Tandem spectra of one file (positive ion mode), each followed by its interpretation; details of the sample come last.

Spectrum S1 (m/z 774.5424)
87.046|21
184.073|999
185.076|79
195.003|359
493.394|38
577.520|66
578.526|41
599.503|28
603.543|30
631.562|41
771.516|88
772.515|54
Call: Best ion formula, uncertain: C45H77NO7P+. Class: Glycerophospholipids. Confidence 0.73. RT = 630 s.
Assigned peaks: 577.520 C37H69O4+; 184.073 C5H15NO4P+

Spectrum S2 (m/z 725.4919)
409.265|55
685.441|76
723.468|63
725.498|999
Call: Best ion formula, uncertain: C39H73NaO8P+. What was isolated is the M+2 isotope of that ion. RT = 766 s

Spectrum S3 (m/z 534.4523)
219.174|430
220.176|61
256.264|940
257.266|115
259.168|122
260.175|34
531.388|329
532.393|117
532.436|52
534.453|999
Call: Best ion formula, uncertain: C33H60NO4+. RT = 487 s

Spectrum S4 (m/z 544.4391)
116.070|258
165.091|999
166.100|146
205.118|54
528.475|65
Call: Ion C34H58NO4+, likely [M+H]+ of C34H57NO4; structure open. Class: Prenol lipids. Confidence 0.89. RT = 571 s.
Assigned peaks: 166.100 C10H14O2+•; 165.091 C10H13O2+; 116.070 C5H10NO2+

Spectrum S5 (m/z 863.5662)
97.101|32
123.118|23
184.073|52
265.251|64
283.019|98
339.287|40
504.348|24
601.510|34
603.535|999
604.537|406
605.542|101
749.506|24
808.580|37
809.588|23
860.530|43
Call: Ion C45H84O13P+, likely [M+H]+ of C45H83O13P; structure open. Confidence 0.80. RT = 527 s.
Assigned peaks: 603.535 C39H71O4+

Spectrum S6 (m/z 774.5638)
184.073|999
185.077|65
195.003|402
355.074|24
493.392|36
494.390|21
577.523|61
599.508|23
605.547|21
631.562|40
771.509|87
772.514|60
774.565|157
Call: Ion C42H81NO9P+, likely [M+H]+ of C42H80NO9P; structure open. Class: Glycerophospholipids. Confidence 0.77. RT = 633 s.
Assigned peaks: 774.565 C42H81NO9P+ (precursor); 184.073 C5H15NO4P+

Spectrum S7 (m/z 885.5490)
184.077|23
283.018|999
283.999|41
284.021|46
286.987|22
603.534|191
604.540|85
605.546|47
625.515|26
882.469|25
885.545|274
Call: Composition C45H83NaO13P+; not identified further. RT = 541 s

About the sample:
Source given for the study: food metagenome
MS platform: maXis
Study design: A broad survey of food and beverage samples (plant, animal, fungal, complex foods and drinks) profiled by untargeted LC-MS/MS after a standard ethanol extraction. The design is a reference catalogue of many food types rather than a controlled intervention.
Run details: method: C18 reverse phase UHPLC, ESI positive, Bruker maXis impact HD; extract: ethanol-water (19:1); food category: food_source_plant; setting: solid material, frozen; material: Almonds_NFS
Title: GFOP - Food - Beverage - Data set 1
Keywords: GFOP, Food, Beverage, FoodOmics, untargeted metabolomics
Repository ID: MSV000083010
